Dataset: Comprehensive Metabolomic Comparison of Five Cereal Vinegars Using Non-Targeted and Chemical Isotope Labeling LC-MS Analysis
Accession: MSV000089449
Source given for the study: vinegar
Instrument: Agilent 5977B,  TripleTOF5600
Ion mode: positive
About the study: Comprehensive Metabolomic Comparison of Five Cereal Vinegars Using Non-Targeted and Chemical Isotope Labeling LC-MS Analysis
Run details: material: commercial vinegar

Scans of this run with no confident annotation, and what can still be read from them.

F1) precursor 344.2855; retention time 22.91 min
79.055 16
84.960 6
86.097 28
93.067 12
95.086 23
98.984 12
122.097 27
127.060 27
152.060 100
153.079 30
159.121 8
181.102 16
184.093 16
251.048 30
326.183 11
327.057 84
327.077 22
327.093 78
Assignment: By mass alone: 122.097 C8H12N+, 95.086 C7H11+, 86.097 C5H12N+, 79.055 C6H7+. Possible markers: 86.097 (leucine or isoleucine immonium).

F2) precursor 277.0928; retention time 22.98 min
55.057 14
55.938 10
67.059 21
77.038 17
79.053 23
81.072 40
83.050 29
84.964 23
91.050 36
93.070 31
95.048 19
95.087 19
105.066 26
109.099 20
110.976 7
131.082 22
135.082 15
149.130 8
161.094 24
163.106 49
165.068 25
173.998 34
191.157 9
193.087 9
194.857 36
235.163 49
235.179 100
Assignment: By mass alone: 93.070 C7H9+, 83.050 C5H7O+.

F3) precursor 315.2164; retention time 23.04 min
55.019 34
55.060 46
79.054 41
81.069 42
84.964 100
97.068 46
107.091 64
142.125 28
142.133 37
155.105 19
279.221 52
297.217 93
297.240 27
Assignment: By mass alone: 142.133 C7H16N3+, 79.054 C6H7+.

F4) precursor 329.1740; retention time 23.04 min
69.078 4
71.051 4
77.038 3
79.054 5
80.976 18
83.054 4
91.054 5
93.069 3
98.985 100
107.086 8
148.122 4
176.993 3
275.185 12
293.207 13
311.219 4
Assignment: By mass alone: 107.086 C8H11+, 79.054 C6H7+.

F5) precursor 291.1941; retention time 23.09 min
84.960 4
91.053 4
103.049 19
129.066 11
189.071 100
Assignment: No confident match or formula.

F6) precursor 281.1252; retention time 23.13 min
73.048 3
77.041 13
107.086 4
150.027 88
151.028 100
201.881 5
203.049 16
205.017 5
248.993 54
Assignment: Ion formula C15H18N2NaO2+; adduct and structure open. Another ion of the same compound would help confirm this.

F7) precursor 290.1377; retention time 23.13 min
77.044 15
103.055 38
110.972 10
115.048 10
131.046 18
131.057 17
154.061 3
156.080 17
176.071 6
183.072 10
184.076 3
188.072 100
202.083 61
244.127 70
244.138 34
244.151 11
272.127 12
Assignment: Ion C16H20NO4+, likely [M+H]+ of C16H19NO4; structure open. Some main peaks are unassigned, so the spectrum may be mixed.

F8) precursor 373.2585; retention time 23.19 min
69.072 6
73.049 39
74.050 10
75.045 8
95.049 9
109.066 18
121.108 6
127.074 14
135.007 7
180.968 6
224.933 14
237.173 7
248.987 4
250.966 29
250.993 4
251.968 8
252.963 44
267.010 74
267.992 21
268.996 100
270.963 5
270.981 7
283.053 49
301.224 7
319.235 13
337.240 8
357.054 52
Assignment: By mass alone: 109.066 C7H9O+, 75.045 C3H7O2+.

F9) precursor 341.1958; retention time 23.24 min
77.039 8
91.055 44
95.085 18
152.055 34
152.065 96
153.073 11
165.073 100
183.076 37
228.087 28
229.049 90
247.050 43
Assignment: By mass alone: 91.055 C7H7+, 77.039 C6H5+. Possible markers: 91.055 (benzyl or tropylium).

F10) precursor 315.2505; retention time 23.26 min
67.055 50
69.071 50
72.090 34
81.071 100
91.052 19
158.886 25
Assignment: By mass alone: 81.071 C6H9+, 67.055 C5H7+.

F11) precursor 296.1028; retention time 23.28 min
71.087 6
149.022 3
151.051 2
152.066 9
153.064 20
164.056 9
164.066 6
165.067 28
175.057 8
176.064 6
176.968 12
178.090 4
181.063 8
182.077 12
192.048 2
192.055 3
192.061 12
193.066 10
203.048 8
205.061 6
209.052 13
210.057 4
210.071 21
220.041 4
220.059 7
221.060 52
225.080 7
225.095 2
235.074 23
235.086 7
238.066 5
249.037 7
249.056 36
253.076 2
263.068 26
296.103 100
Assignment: Ion formula probably C16H14N3O3+.

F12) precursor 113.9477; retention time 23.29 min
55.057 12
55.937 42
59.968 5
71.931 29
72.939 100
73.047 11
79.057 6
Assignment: Likely inorganic or metal-containing ion. Estimated probability 0.80.

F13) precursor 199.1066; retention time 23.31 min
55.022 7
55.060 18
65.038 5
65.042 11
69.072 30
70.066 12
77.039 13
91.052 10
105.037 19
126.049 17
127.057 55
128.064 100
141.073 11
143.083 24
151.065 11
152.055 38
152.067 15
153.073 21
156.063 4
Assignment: By mass alone: 77.039 C6H5+, 70.066 C4H8N+.

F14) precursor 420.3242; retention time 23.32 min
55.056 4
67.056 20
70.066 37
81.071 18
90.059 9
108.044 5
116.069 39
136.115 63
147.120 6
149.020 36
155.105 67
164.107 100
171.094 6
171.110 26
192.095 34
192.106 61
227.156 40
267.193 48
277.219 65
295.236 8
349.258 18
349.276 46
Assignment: By mass alone: 81.071 C6H9+, 70.066 C4H8N+. Possible markers: 70.066 (proline immonium).

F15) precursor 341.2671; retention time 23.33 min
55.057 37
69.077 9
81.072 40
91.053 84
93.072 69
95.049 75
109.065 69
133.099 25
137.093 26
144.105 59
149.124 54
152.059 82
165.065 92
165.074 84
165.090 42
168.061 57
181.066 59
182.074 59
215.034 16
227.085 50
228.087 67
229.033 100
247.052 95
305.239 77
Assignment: Ion formula probably C20H37O4+. This scan alone may not settle the call.

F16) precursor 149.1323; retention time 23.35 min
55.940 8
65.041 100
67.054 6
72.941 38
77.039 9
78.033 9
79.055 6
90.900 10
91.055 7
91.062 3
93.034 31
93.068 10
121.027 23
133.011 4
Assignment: Ion formula probably C11H17+. The call may need more than this one scan. Some main peaks are unassigned, so the spectrum may be mixed.
